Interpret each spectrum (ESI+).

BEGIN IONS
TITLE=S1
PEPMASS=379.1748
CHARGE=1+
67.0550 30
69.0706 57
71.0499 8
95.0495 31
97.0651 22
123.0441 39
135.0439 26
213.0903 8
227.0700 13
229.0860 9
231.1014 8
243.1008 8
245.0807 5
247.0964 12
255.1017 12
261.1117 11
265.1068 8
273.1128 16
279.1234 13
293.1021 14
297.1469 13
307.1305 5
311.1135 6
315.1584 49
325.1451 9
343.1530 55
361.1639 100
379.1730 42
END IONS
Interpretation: Likely formula C20H26O7 ([M+H]+, ion C20H27O7+). Confidence 0.93. Eluted at 404 s.
Peak formulas, by exact mass: m/z 379.1730 C20H27O7+ precursor | m/z 325.1451 C20H21O4+ | m/z 311.1135 C15H19O7+ | m/z 293.1021 C15H17O6+ | m/z 279.1234 C15H19O5+ | m/z 273.1128 C16H17O4+ | m/z 265.1068 C14H17O5+ | m/z 247.0964 C14H15O4+ | m/z 245.0807 C14H13O4+ | m/z 231.1014 C14H15O3+ | m/z 229.0860 C14H13O3+ | m/z 135.0439 C8H7O2+ | m/z 123.0441 C7H7O2+ | m/z 97.0651 C6H9O+ | m/z 95.0495 C6H7O+ | m/z 71.0499 C4H7O+ | m/z 69.0706 C5H9+ | m/z 67.0550 C5H7+

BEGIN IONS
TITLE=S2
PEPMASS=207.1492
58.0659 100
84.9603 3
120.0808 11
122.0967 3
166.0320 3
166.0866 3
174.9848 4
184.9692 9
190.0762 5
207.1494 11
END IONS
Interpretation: Tentatively Norlidocaine, CCNCC(=O)Nc1c(C)cccc1C (C12H18N2O, [M+H]+). Class: Carboxylic acids and derivatives. Confidence 0.60. Eluted at 300 s.
Candidates for C12H18N2O [M+H]+, with the chance of each: Norlidocaine, CCNCC(=O)Nc1c(C)cccc1C (60%) | something else (40%)
Peak formulas, by exact mass: m/z 207.1494 C12H19N2O+ precursor | m/z 120.0808 C8H10N+ | m/z 58.0659 C3H8N+

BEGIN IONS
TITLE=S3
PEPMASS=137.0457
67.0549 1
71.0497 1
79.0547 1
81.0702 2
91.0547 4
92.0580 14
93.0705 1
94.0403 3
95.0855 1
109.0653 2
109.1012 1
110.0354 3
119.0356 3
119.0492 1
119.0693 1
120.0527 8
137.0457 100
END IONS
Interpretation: Likely formula C5H4N4O ([M+H]+, ion C5H5N4O+). Eluted at 82 s.

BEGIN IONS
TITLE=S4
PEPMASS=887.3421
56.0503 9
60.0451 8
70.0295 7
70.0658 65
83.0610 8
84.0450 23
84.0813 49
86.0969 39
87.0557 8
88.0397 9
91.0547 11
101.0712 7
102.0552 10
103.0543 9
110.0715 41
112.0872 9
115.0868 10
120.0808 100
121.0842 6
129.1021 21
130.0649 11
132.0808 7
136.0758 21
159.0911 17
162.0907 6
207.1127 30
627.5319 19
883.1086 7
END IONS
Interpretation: Low-mass fragments fit 136.0758 C8H10NO+, 132.0808 C9H10N+, 130.0649 C9H8N+, 120.0808 C8H10N+, 115.0868 C5H11N2O+, 112.0872 C5H10N3+, 110.0715 C5H8N3+, 103.0543 C8H7+, 102.0552 C4H8NO2+, 101.0712 C4H9N2O+, 91.0547 C7H7+, 88.0397 C3H6NO2+, 87.0557 C3H7N2O+, 86.0969 C5H12N+, 84.0813 C5H10N+, 84.0450 C4H6NO+, 83.0610 C4H7N2+, 70.0658 C4H8N+, 70.0295 C3H4NO+, 60.0451 C2H6NO+. Often a marker: 136.0758 (tyrosine immonium), 120.0808 (phenylalanine immonium), 110.0715 (histidine immonium); isomers are possible. Eluted at 365 s.

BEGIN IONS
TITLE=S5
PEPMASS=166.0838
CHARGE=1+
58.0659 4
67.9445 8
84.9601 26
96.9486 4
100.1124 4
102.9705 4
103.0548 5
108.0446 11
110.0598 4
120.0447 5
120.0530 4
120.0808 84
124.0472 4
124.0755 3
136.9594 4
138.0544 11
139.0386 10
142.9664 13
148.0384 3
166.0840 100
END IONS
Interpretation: Composition C7H13NNaO2+; not identified further. This ion alone may not settle the call. Eluted at 102 s.

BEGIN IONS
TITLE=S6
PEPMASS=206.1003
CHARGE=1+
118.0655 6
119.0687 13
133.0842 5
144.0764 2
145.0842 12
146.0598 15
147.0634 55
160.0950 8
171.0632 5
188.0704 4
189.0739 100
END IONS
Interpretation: Reads as magnesium adduct ion (MgC8H17NO2Na+). Confidence 0.74. Eluted at 290 s.

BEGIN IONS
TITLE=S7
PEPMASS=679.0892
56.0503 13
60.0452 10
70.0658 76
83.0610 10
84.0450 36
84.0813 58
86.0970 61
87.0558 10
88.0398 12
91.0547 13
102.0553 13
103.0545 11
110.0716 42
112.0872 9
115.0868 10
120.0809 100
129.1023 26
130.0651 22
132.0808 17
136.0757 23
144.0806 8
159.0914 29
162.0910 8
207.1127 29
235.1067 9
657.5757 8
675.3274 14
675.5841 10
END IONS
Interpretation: Low-mass fragments fit 144.0806 C10H10N+, 136.0757 C8H10NO+, 132.0808 C9H10N+, 130.0651 C9H8N+, 129.1023 C6H13N2O+, 120.0809 C8H10N+, 115.0868 C5H11N2O+, 112.0872 C5H10N3+, 110.0716 C5H8N3+, 103.0545 C8H7+, 102.0553 C4H8NO2+, 91.0547 C7H7+, 88.0398 C3H6NO2+, 87.0558 C3H7N2O+, 86.0970 C5H12N+, 84.0813 C5H10N+, 84.0450 C4H6NO+, 83.0610 C4H7N2+, 70.0658 C4H8N+. Often a marker: 136.0757 (tyrosine immonium), 130.0651 (indole methylene), 120.0809 (phenylalanine immonium); isomers are possible. Eluted at 332 s.

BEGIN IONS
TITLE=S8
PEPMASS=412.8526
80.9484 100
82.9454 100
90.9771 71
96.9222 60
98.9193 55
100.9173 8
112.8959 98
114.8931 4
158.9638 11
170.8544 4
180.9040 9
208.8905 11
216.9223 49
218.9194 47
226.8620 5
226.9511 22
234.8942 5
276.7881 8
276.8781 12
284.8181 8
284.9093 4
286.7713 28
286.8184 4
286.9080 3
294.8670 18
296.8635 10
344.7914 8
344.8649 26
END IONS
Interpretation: Likely inorganic or metal-containing ion. Confidence 0.80. Eluted at 47 s.

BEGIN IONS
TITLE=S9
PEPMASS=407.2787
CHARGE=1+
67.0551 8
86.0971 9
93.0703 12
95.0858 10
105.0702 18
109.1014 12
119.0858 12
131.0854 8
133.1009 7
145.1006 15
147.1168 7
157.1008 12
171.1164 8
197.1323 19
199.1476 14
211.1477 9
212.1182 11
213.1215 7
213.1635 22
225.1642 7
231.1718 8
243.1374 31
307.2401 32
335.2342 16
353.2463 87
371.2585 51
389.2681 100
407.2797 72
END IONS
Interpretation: Likely 3-alpha-7-beta-12-keto, CC(CCC(=O)O)C1CCC2C3C(O)CC4CC(O)CCC4(C)C3CC(=O)C12C (C24H38O5, [M+H]+). Eluted at 410 s.

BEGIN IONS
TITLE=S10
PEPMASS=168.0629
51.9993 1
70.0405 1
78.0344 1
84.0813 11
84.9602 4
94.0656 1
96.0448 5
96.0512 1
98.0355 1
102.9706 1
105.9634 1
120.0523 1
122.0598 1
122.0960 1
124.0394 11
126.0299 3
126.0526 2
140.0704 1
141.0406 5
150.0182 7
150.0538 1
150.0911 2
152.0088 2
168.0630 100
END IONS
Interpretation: Composition C6H11NNaO3+; not identified further. This ion alone may not settle the call. Eluted at 80 s.

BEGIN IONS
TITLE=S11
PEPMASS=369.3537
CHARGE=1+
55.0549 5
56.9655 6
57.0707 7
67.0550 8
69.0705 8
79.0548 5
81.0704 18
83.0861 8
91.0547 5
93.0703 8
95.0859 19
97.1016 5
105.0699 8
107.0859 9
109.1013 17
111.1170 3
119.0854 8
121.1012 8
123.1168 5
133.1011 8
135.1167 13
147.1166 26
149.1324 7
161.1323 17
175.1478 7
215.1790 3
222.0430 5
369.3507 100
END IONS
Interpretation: Low-mass fragments fit 149.1324 C11H17+, 135.1167 C10H15+, 133.1011 C10H13+, 123.1168 C9H15+, 121.1012 C9H13+, 119.0854 C9H11+, 111.1170 C8H15+, 109.1013 C8H13+, 107.0859 C8H11+, 105.0699 C8H9+, 97.1016 C7H13+, 95.0859 C7H11+, 93.0703 C7H9+, 91.0547 C7H7+, 83.0861 C6H11+, 81.0704 C6H9+, 79.0548 C6H7+, 69.0705 C5H9+, 67.0550 C5H7+, 55.0549 C4H7+. Often a marker: 91.0547 (benzyl or tropylium); isomers are possible. Eluted at 277 s.

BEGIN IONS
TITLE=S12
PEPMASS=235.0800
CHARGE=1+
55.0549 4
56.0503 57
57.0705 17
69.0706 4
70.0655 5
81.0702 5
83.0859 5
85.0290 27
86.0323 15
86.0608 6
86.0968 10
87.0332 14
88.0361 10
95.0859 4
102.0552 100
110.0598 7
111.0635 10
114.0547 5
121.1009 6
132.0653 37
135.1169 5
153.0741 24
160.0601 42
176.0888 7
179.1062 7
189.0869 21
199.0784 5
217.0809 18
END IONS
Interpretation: Tentatively CN(C=O)c1c(N)n(C)c(=O)n(C)c1=O (C8H12N4O3, [M+Na]+). Class: Diazines. This ion alone may not settle the call. Confidence 0.65. Eluted at 285 s.
Peak formulas, by exact mass: m/z 132.0653 C5H10NO3+ | m/z 114.0547 C5H8NO2+ | m/z 110.0598 C6H8NO+ | m/z 102.0552 C4H8NO2+ | m/z 86.0968 C5H12N+ | m/z 86.0608 C4H8NO+ | m/z 85.0290 C4H5O2+ | m/z 83.0859 C6H11+ | m/z 81.0702 C6H9+ | m/z 70.0655 C4H8N+ | m/z 69.0706 C5H9+ | m/z 57.0705 C4H9+ | m/z 56.0503 C3H6N+ | m/z 55.0549 C4H7+

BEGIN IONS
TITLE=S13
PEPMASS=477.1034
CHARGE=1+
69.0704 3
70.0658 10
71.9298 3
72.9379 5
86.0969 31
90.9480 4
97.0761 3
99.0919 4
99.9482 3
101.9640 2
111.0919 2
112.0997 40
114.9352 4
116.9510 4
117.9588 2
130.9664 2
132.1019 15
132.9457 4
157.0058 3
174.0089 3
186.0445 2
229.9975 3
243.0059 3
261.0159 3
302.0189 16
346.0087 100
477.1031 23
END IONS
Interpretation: Reads as iron adduct ion (FeC16H27N3O10+). Confidence 0.51. Eluted at 88 s.

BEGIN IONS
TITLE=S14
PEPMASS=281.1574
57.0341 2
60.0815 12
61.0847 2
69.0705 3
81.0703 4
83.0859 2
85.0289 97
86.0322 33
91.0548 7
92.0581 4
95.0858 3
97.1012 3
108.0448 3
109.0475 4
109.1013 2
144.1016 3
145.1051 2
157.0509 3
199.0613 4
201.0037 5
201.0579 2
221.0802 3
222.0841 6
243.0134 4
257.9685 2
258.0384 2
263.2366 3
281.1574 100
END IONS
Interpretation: Composition C15H22NO4+; not identified further. Class: Fatty Acyls. What was isolated is the M+1 isotope of that ion. Confidence 0.97. Eluted at 307 s.

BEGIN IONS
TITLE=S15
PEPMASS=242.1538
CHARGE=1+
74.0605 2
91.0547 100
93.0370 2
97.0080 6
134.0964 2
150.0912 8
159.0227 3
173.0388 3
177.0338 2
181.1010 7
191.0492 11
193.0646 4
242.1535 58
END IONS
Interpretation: Formula candidates: C16H20NO+ (40% of fragment height). Top candidate: [M+H]+ of C16H19NO. Under C16H20NO+: main product ions: 181.1010 C14H13+, 150.0912 C9H12NO+, 91.0547 C7H7+. Eluted at 316 s.

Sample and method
Organism or sample type: Homo sapiens
Study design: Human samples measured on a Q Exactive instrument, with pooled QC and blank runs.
Sample: method: Q Exactive
Title: data grenoble-08-06-2020-blabla
Tags: chu
